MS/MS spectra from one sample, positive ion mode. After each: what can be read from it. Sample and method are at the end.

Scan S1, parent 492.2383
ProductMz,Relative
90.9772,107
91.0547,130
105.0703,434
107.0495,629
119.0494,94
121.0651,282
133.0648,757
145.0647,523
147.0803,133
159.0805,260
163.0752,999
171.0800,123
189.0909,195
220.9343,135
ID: Likely formula C29H30O6 ([M+NH4]+, ion C29H34NO6+). Class: Benzene and substituted derivatives. RT 1410 s.
Fragment ions: 91.0547 C7H7+ | 105.0703 C8H9+ | 107.0495 C7H7O+ | 119.0494 C8H7O+ | 121.0651 C8H9O+ | 133.0648 C9H9O+ | 145.0647 C10H9O+ | 147.0803 C10H11O+ | 159.0805 C11H11O+ | 163.0752 C10H11O2+ | 189.0909 C12H13O2+
Structure candidates for C29H30O6 [M+NH4]+, most likely first: c1ccc(OCC2CO2)c(Cc2cccc(Cc3ccccc3OCC3CO3)c2OCC2CO2)c1, p=9% | CC(c1ccc(OCC2CO2)cc1)(c1ccc(OCC2CO2)cc1)c1ccc(OCC2CO2)cc1, p=6% | c1cc(OCC2CO2)ccc1Cc1ccc(Cc2ccc(OCC3CO3)cc2)c(OCC2CO2)c1, p=4% | not listed, p=81%

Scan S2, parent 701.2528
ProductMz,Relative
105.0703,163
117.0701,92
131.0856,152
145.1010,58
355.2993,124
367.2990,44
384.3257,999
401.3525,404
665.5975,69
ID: Small ions: 131.0856 C10H11+, 117.0701 C9H9+, 105.0703 C8H9+. RT 1410 s.

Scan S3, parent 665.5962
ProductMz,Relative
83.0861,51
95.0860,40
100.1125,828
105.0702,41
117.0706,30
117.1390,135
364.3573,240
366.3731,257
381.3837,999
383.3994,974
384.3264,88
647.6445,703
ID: Small ions: 117.1390 C6H17N2+, 100.1125 C6H14N+, 83.0861 C6H11+. RT 1411 s.

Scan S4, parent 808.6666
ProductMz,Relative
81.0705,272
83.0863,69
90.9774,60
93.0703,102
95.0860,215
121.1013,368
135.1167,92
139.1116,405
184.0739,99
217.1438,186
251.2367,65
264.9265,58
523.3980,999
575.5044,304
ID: Likely formula C48H86O8 ([M+NH4]+, ion C48H90NO8+). RT 1411 s.
Fragment ions: 81.0705 C6H9+ | 83.0863 C6H11+ | 93.0703 C7H9+ | 95.0860 C7H11+ | 121.1013 C9H13+ | 135.1167 C10H15+ | 139.1116 C9H15O+ | 217.1438 C11H21O4+ | 575.5044 C37H67O4+
Structure candidates for C48H86O8 [M+NH4]+, most likely first: CCCCCCCCC=CCCCCCCC(=O)OCC(COC(=O)CCCCCCCCC(=O)OC)OC(=O)CCCCCCC=CCCCCCCCC (in silico), p=6% | CCCCCCCC=CCCCCCCCC(=O)OCC(COC(=O)CCCCCCCC=CCCCCCCC)OC(=O)CCCCCCCCC(=O)OC (in silico), p=6% | not listed, p=88%

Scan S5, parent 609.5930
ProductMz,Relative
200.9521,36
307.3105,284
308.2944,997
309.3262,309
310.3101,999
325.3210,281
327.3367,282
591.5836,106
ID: Composition C38H77N2O3+; not identified further. RT 1412 s.

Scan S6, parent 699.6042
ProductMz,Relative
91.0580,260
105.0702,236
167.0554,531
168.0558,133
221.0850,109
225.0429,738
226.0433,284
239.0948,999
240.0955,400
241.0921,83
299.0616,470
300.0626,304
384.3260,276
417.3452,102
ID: Small ions: 105.0702 C8H9+. RT 1413 s.

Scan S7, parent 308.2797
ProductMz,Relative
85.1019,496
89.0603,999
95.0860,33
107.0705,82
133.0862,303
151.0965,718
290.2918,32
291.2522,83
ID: [M+NH4]+ of C16H34O4; a weak lead is 2-[2-(2-decoxyethoxy)ethoxy]ethanol, CCCCCCCCCCOCCOCCOCCO or something close to it. Class: Organooxygen compounds. RT 1413 s.
Fragment ions: 85.1019 C6H13+ | 107.0705 C4H11O3+ | 151.0965 C6H15O4+ (C10H23N lost)
Structure candidates for C16H34O4 [M+NH4]+, most likely first: 2-[2-(2-decoxyethoxy)ethoxy]ethanol, CCCCCCCCCCOCCOCCOCCO, p=34% | 2-[2-[2-(8-methylnonoxy)ethoxy]ethoxy]ethanol, CC(C)CCCCCCCOCCOCCOCCO, p=11% | not listed, p=55%

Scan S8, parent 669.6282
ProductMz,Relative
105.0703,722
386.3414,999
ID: Likely formula C44H80N2O2 ([M+H]+, ion C44H81N2O2+). RT 1414 s.

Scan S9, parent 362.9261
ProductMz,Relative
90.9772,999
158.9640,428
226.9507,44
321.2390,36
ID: Likely salt cluster ion: C5H5O10Na6+. RT 1415 s.

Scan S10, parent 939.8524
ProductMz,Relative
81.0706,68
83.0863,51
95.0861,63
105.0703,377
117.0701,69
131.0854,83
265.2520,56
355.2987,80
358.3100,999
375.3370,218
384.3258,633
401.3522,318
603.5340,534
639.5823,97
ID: Small ions: 117.0701 C9H9+, 105.0703 C8H9+, 95.0861 C7H11+, 83.0863 C6H11+, 81.0706 C6H9+. RT 1417 s.

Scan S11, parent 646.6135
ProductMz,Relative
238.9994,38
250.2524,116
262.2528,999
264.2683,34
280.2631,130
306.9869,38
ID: Composition C42H80NO3+; not identified further. RT 1418 s.

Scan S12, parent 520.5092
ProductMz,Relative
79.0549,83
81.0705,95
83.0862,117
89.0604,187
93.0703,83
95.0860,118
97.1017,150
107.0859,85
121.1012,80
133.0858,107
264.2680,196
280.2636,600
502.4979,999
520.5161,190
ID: Composition C34H66NO2+; not identified further. RT 1418 s.

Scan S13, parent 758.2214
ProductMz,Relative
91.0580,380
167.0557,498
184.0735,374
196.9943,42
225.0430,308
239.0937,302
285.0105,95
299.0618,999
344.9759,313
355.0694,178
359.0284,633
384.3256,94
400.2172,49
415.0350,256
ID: Reads as siloxane background ion. RT 1419 s.

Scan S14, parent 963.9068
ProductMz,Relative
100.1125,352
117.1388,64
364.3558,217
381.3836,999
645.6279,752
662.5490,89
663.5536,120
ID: Small ions: 117.1388 C6H17N2+, 100.1125 C6H14N+. RT 1419 s.

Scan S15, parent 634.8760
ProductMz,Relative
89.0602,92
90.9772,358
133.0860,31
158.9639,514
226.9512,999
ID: Reads as inorganic or metal-containing ion. RT 1420 s.

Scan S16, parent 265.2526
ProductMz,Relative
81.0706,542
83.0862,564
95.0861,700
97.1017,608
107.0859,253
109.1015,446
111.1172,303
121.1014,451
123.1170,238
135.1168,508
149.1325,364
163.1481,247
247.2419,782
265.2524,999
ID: Composition C18H33O+; not identified further. Class: Fatty Acyls. RT 1422 s.
Fragment ions: 81.0706 C6H9+ (C12H24O lost) | 83.0862 C6H11+ (C12H22O lost) | 95.0861 C7H11+ (C11H22O lost) | 97.1017 C7H13+ (C11H20O lost) | 107.0859 C8H11+ (C10H22O lost) | 109.1015 C8H13+ (C10H20O lost) | 111.1172 C8H15+ (C10H18O lost) | 121.1014 C9H13+ (C9H20O lost) | 123.1170 C9H15+ (C9H18O lost) | 135.1168 C10H15+ (C8H18O lost) | 149.1325 C11H17+ (C7H16O lost) | 163.1481 C12H19+ (C6H14O lost) | 265.2524 precursor

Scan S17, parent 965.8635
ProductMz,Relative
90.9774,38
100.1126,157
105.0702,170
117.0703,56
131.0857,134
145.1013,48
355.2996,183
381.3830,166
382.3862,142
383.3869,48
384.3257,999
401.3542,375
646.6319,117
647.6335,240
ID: Small ions: 131.0857 C10H11+, 117.0703 C9H9+, 105.0702 C8H9+, 100.1126 C6H14N+. RT 1424 s.

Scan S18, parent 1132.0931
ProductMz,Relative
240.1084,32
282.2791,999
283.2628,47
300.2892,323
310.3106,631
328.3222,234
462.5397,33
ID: Composition C72H143N2O6+; not identified further. This ion alone may not settle the call. RT 1425 s.

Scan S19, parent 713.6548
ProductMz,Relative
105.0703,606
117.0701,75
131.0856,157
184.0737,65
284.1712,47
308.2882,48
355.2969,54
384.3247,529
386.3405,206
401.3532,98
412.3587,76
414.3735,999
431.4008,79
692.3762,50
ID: Small ions: 131.0856 C10H11+, 117.0701 C9H9+, 105.0703 C8H9+. RT 1426 s.

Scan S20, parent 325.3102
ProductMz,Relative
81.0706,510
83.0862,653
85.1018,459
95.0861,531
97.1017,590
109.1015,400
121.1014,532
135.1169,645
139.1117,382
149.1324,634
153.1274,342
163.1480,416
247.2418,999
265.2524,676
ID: Small ions: 153.1274 C10H17O+, 121.1014 C9H13+, 109.1015 C8H13+, 97.1017 C7H13+, 95.0861 C7H11+, 85.1018 C6H13+, 83.0862 C6H11+, 81.0706 C6H9+. RT 1427 s.

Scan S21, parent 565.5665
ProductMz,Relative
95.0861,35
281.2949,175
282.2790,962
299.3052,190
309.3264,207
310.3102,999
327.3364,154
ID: Composition C36H73N2O2+; not identified further. RT 1429 s.

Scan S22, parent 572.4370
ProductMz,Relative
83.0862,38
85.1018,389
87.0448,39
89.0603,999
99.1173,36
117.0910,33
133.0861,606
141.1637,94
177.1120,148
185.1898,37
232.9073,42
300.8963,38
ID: [M+NH4]+ of C28H58O10; a weak lead is CCCCCCCCCCOCCOCCOCCOCCOCCOCCOCCOCCOCCO or something close to it. RT 1429 s.
Fragment ions: 85.1018 C6H13+ | 89.0603 C4H9O2+ | 133.0861 C6H13O3+ | 141.1637 C10H21+ | 177.1120 C8H17O4+
Structure candidates for C28H58O10 [M+NH4]+, most likely first: CCCCCCCCCCOCCOCCOCCOCCOCCOCCOCCOCCOCCO, p=32% | CC(C)CCCCCCCOCCOCCOCCOCCOCCOCCOCCOCCOCCO, p=4% | not listed, p=64%

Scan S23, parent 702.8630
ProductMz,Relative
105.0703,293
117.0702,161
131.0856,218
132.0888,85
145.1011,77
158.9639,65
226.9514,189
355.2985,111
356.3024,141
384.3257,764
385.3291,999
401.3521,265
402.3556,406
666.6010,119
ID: Small ions: 131.0856 C10H11+, 117.0702 C9H9+, 105.0703 C8H9+. RT 1429 s.

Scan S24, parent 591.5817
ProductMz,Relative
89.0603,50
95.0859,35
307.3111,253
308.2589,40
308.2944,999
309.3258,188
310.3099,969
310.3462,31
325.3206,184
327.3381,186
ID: Tentative composition C38H75N2O2+. This ion alone may not settle the call. RT 1430 s.

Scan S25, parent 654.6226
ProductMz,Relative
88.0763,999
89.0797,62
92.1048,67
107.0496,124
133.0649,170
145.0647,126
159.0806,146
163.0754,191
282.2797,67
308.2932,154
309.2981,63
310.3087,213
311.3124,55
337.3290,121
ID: Small ions: 159.0806 C11H11O+, 133.0649 C9H9O+, 107.0496 C7H7O+, 88.0763 C4H10NO+. RT 1431 s.

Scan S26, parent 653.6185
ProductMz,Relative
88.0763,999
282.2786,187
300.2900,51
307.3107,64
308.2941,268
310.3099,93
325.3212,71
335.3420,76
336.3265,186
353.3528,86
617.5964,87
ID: Tentative composition C40H81N2O4+. RT 1432 s.
Fragment ions: 88.0763 C4H10NO+ | 300.2900 C18H38NO2+ | 336.3265 C22H42NO+ | 353.3528 C22H45N2O+

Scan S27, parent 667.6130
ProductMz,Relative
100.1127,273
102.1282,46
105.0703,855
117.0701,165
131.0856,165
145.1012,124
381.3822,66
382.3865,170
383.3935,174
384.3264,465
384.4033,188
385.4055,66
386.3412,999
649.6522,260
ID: Small ions: 131.0856 C10H11+, 117.0701 C9H9+, 105.0703 C8H9+, 100.1127 C6H14N+. RT 1433 s.

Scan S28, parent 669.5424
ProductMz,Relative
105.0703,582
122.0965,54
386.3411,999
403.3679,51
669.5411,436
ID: Candidate ion formulas, none certain: C38H73N2O7+, score 0.15. Small ions: 122.0965 C8H12N+, 105.0703 C8H9+. RT 1434 s.

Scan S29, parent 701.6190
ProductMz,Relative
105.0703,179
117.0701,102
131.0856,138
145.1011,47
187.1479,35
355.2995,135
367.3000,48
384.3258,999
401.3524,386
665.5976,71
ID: Tentative composition C44H81N2O4+. Class: Fatty Acyls. RT 1435 s.
Fragment ions: 105.0703 C8H9+ | 117.0701 C9H9+ | 131.0856 C10H11+ | 145.1011 C11H13+ | 367.3000 C26H39O+
Structure candidates for C44H80N2O4 [M+H]+, most likely first: CCCCCCC(O)CCCCCCCCCCC(=O)NCc1cccc(CNC(=O)CCCCCCCCCCC(O)CCCCCC)c1, p=42% | not listed, p=58%

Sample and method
Organism or sample type: Homo sapiens
Instrument: Exactive (Thermo Scientific)
This injection: extract: chloroform/methanol; strain: HepG2; treatment: untreated control; material: hepatoma cells
Title: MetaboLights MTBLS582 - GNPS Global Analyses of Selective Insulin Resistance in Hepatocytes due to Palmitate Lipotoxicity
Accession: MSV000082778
